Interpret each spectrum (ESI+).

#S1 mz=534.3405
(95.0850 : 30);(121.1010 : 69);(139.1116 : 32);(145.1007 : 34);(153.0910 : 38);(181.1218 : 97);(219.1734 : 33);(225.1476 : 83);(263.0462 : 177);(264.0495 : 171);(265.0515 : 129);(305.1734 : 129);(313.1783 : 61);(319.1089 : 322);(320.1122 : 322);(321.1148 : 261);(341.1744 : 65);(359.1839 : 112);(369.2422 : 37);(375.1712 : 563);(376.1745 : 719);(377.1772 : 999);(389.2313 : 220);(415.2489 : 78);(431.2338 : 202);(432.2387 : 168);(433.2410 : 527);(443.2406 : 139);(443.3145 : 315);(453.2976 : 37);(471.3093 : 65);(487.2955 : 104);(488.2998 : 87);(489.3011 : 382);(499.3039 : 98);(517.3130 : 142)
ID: Ion formula C30H48NO7+; adduct and structure open. This scan alone may not settle the call. Observed at 347 s.

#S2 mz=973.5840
(263.0457 : 235) = C13H12O4P+;(319.1082 : 454) = C17H20O4P+;(375.1709 : 999) = C21H28O4P+;(431.2332 : 396);(487.2955 : 161)
ID: Tentative composition C58H87O8P2+. Estimated probability 0.83. Observed at 351 s.
Candidates for C29H43O4P [2M+H]+, with the chance of each: CC(C)(C)c1cc2c(c(C(C)(C)C)c1)OP(=O)(O)Oc1c(cc(C(C)(C)C)cc1C(C)(C)C)C2, p=0.30; none of these, p=0.70

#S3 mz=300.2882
(81.0699 : 120) = C6H9+;(83.0855 : 93) = C6H11+;(85.1011 : 154) = C6H13+;(95.0854 : 212) = C7H11+;(97.1010 : 56) = C7H13+;(109.1010 : 120) = C8H13+;(123.1165 : 49) = C9H15+;(239.2368 : 34) = C16H31O+ (loss of C2H7NO);(282.2783 : 232) = C18H36NO+ (loss of H2O);(283.2624 : 818) = C18H35O2+ (loss of NH3);(300.2887 : 999) = precursor
ID: [M+H]+ of C18H37NO2; probably Palmitoylethanolamide, CCCCCCCCCCCCCCCC(=O)NCCO or a near isomer. Class: Organonitrogen compounds. Estimated probability 0.76. Observed at 353 s.
Candidates for C18H37NO2 [M+H]+, with the chance of each: Palmitoylethanolamide, CCCCCCCCCCCCCCCC(=O)NCCO, p=0.76; 2-aminoethyl hexadecanoate, CCCCCCCCCCCCCCCC(=O)OCCN, p=0.04; none of these, p=0.20

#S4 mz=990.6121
(263.0460 : 135) = C13H12O4P+;(319.1085 : 350) = C17H20O4P+;(375.1713 : 999) = C21H28O4P+;(431.2336 : 461) = C25H36O4P+;(487.2960 : 477) = C29H44O4P+
ID: Tentative composition C58H90NO8P2+. Another ion of the same compound would help confirm this. Estimated probability 0.65. Observed at 351 s.

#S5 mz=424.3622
(81.0701 : 44) = C6H9+;(83.0854 : 37);(85.1011 : 134) = C6H13+;(88.0756 : 73);(89.0596 : 999);(91.0639 : 32);(91.9096 : 39);(95.0854 : 177) = C7H11+;(109.1009 : 65) = C8H13+;(121.1003 : 42) = C9H13+;(123.0799 : 41) = C8H11O+;(123.1164 : 74) = C9H15+;(133.0857 : 794);(135.1167 : 45) = C10H15+;(151.0962 : 41) = C6H15O4+;(177.1122 : 73);(203.1789 : 40) = C15H23+;(239.1484 : 784) = C10H23O6+;(248.2699 : 33);(355.2154 : 62);(356.3427 : 41);(361.3125 : 39);(370.7828 : 34);(371.2945 : 155);(388.3267 : 41);(389.3053 : 79)
ID: [M+NH4]+ of C22H46O6; probably Laureth-5, CCCCCCCCCCCCOCCOCCOCCOCCOCCO or a near isomer. Estimated probability 0.73. Observed at 345 s.
Candidates for C22H46O6 [M+NH4]+, with the chance of each: Laureth-5, CCCCCCCCCCCCOCCOCCOCCOCCOCCO, p=0.18; CCCCCCCCCCC(C)OCCOCCOCCOCCOCCO, p=0.08; CCCCCCCCCC(CC)OCCOCCOCCOCCOCCO, p=0.05; none of these, p=0.69

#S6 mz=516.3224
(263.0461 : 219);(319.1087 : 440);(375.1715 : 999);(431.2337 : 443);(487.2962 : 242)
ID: Tentative composition C32H42N3O3+. This scan alone may not settle the call. Observed at 354 s.

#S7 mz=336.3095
(85.1011 : 164) = C6H13+;(89.0596 : 999);(97.1011 : 34);(107.0700 : 60) = C4H11O3+;(133.0856 : 326);(151.0962 : 692) = C6H15O4+;(319.2832 : 247) = C18H39O4+ (loss of NH3)
ID: [M+NH4]+ of C18H38O4; probably Triethylene Glycol Monododecyl Ether, CCCCCCCCCCCCOCCOCCOCCO or a near isomer. Class: Organooxygen compounds. Estimated probability 0.72. Observed at 350 s.
Candidates for C18H38O4 [M+NH4]+, with the chance of each: Triethylene Glycol Monododecyl Ether, CCCCCCCCCCCCOCCOCCOCCO, p=0.72; 2-[2-[2-(10-methylundecoxy)ethoxy]ethoxy]ethanol, CC(C)CCCCCCCCCOCCOCCOCCO, p=0.06; 2-[2-[2-(3-methylundecoxy)ethoxy]ethoxy]ethanol, CCCCCCCCC(C)CCOCCOCCOCCO, p=0.05; 2-[2-[2-(9-methylundecoxy)ethoxy]ethoxy]ethanol, CCC(C)CCCCCCCCOCCOCCOCCO, p=0.04; 2-[2-[2-(5-methylundecoxy)ethoxy]ethoxy]ethanol, CCCCCCC(C)CCCCOCCOCCOCCO, p=0.03; none of these, p=0.10

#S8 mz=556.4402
(85.1011 : 158) = C6H13+;(87.0441 : 41) = C4H7O2+;(89.0596 : 999) = C4H9O2+;(97.1011 : 49) = C7H13+;(99.1166 : 38);(111.1168 : 30);(117.0907 : 70) = C6H13O2+;(133.0856 : 493) = C6H13O3+;(177.1119 : 176) = C8H17O4+;(257.2463 : 69) = C16H33O2+;(301.2722 : 45) = C18H37O3+;(371.2284 : 55) = C16H35O9+;(539.4153 : 120) = C28H59O9+ (loss of NH3)
ID: [M+NH4]+ of C28H58O9; a weak lead is Octaethylene glycol monododecyl ether, CCCCCCCCCCCCOCCOCCOCCOCCOCCOCCOCCOCCO or something close to it. Estimated probability 0.58. Observed at 346 s.
Candidates for C28H58O9 [M+NH4]+, with the chance of each: Octaethylene glycol monododecyl ether, CCCCCCCCCCCCOCCOCCOCCOCCOCCOCCOCCOCCO, p=0.58; none of these, p=0.42

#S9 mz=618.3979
(83.0493 : 113) = C5H7O+;(107.0488 : 195) = C7H7O+;(149.0594 : 120) = C9H9O2+;(163.1113 : 331) = C11H15O+;(267.1219 : 999) = C14H19O5+;(323.1844 : 877) = C18H27O5+;(415.1740 : 395);(433.1851 : 166) = C23H29O8+;(471.2365 : 313);(489.2491 : 90) = C27H37O8+;(527.2980 : 265)
ID: C35H56NO8+; most likely C35H52O8 as [M+NH4]+. No structure assigned. Estimated probability 0.83. Observed at 344 s.
Candidates for C35H52O8 [M+NH4]+, with the chance of each: CC(C)(C)c1cc(CCC(=O)OCC(CO)(CO)COC(=O)CCc2cc(C(C)(C)C)c(O)c(C(C)(C)C)c2)ccc1O (in silico), p=0.16; none of these, p=0.84

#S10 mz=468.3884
(88.0755 : 41);(89.0596 : 999);(133.0856 : 740);(177.1117 : 238);(195.1222 : 37);(239.1481 : 38);(283.1743 : 722) = C12H27O7+
ID: C24H54NO7+; most likely C24H50O7 as [M+NH4]+. No structure assigned. Estimated probability 0.84. Observed at 343 s.
Candidates for C24H50O7 [M+NH4]+, with the chance of each: Hexaethylene glycol monododecyl ether, CCCCCCCCCCCCOCCOCCOCCOCCOCCOCCO, p=0.38; CCCCCCCCCCC(C)OCCOCCOCCOCCOCCOCCO (in silico), p=0.05; none of these, p=0.57

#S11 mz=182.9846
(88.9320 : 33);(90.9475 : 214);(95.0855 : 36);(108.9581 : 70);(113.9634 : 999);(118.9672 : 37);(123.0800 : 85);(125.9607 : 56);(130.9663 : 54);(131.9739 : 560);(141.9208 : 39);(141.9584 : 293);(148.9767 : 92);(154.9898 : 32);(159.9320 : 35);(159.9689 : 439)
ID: Reads as inorganic or metal-containing ion. Estimated probability 0.80. Observed at 345 s.

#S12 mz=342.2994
(81.0699 : 190) = C6H9+;(83.0855 : 81) = C6H11+;(93.0698 : 59) = C7H9+;(95.0853 : 303) = C7H11+;(97.1010 : 109) = C7H13+;(107.0854 : 95) = C8H11+;(109.1010 : 269) = C8H13+;(111.0803 : 42) = C7H11O+;(111.1168 : 64) = C8H15+;(119.0853 : 36);(121.1010 : 124) = C9H13+;(123.1165 : 232) = C9H15+;(133.1008 : 52) = C10H13+;(135.1164 : 105) = C10H15+;(137.1322 : 71) = C10H17+;(147.1165 : 31);(149.1323 : 128) = C11H17+;(151.1120 : 33);(151.1473 : 61) = C11H19+;(161.1322 : 72) = C12H17+;(163.1478 : 139) = C12H19+;(165.1272 : 56) = C11H17O+;(165.1631 : 31);(175.1479 : 43) = C13H19+;(177.1638 : 55) = C13H21+;(179.1425 : 33);(179.1789 : 38);(189.1632 : 43);(191.1788 : 33);(261.2564 : 77) = C19H33+ (loss of CH7NO3);(271.2411 : 70) = C20H31+ (loss of H9NO3);(279.2675 : 35);(289.2518 : 219) = C20H33O+ (loss of 2 H2O + NH3);(297.2230 : 102);(307.2620 : 999) = C20H35O2+ (loss of H2O + NH3);(325.2727 : 390) = C20H37O3+ (loss of NH3)
ID: A weak lead: FA 20:2;O, C20H36O3, [M+NH4]+. Estimated probability 0.51. Observed at 343 s.

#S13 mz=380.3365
(80.9478 : 61);(81.0699 : 58) = C6H9+;(85.1011 : 32);(89.0596 : 700);(95.0852 : 55) = C7H11+;(107.0702 : 66) = C4H11O3+;(109.1009 : 56) = C8H13+;(133.0855 : 343);(151.0966 : 76) = C6H15O4+;(177.1120 : 92);(195.1222 : 999) = C8H19O5+;(335.2383 : 66);(344.2247 : 118);(345.2790 : 31);(363.3112 : 67) = C20H43O5+ (loss of NH3)
ID: [M+NH4]+ of C20H42O5; a weak lead is 3,6,9,12-Tetraoxatetracosan-1-ol, CCCCCCCCCCCCOCCOCCOCCOCCO or something close to it. Estimated probability 0.67. Observed at 345 s.
Candidates for C20H42O5 [M+NH4]+, with the chance of each: 3,6,9,12-Tetraoxatetracosan-1-ol, CCCCCCCCCCCCOCCOCCOCCOCCO, p=0.67; 2-[2-[2-(2-dodecan-2-yloxyethoxy)ethoxy]ethoxy]ethanol, CCCCCCCCCCC(C)OCCOCCOCCOCCO, p=0.09; 2-[2-[2-(2-dodecan-3-yloxyethoxy)ethoxy]ethoxy]ethanol, CCCCCCCCCC(CC)OCCOCCOCCOCCO, p=0.06; none of these, p=0.18

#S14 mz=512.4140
(85.1011 : 195) = C6H13+;(87.0438 : 33);(89.0595 : 999) = C4H9O2+;(97.1010 : 51) = C7H13+;(111.1166 : 38);(117.0906 : 56) = C6H13O2+;(133.0856 : 561) = C6H13O3+;(177.1118 : 159) = C8H17O4+;(257.2475 : 71) = C16H33O2+;(301.2722 : 47);(327.1997 : 79) = C14H31O8+;(495.3882 : 164) = C26H55O8+ (loss of NH3)
ID: [M+NH4]+ of C26H54O8; probably Dodecylheptaglycol, CCCCCCCCCCCCOCCOCCOCCOCCOCCOCCOCCO or a near isomer. Estimated probability 0.70. Observed at 347 s.
Candidates for C26H54O8 [M+NH4]+, with the chance of each: Dodecylheptaglycol, CCCCCCCCCCCCOCCOCCOCCOCCOCCOCCOCCO, p=0.70; none of these, p=0.30

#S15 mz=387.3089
(75.0442 : 999) = C3H7O2+;(81.0699 : 473) = C6H9+;(83.0855 : 314) = C6H11+;(85.1011 : 388) = C6H13+;(95.0853 : 831) = C7H11+;(97.1009 : 229) = C7H13+;(109.1010 : 485) = C8H13+;(111.1165 : 97) = C8H15+;(121.1014 : 36);(123.1164 : 237) = C9H15+;(125.1323 : 33);(131.0700 : 540) = C6H11O3+;(135.1163 : 43) = C10H15+;(137.1321 : 130) = C10H17+;(149.0808 : 30);(151.1477 : 42) = C11H19+;(221.2255 : 45) = C16H29+;(239.2368 : 392) = C16H31O+;(313.2721 : 112) = C19H37O3+ (loss of C3H6O2);(369.2771 : 37);(387.3110 : 199) = precursor
ID: C22H43O5+; most likely C22H42O5 as [M+H]+. No structure assigned. Estimated probability 0.73. Observed at 360 s.
Candidates for C22H44O6 [M+H-H2O]+, with the chance of each: [3-(2,3-dihydroxypropoxy)-2-hydroxypropyl] hexadecanoate, CCCCCCCCCCCCCCCC(=O)OCC(O)COCC(O)CO, p=0.05; none of these, p=0.95

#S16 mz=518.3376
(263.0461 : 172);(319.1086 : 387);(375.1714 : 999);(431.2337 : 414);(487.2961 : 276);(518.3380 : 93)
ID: Formula candidates: C30H49NO4P+, score 0.39. Mass differences fit CH5N to 487.2961. Observed at 356 s.

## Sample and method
Sample origin: Homo sapiens
Instrument: Q Exactive
Material: tooth powder
Method: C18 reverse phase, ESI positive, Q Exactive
Extract: methanol-water (1:1)
Clinical group: no disease reported
Data set: phase2 1000 teeth
Accession: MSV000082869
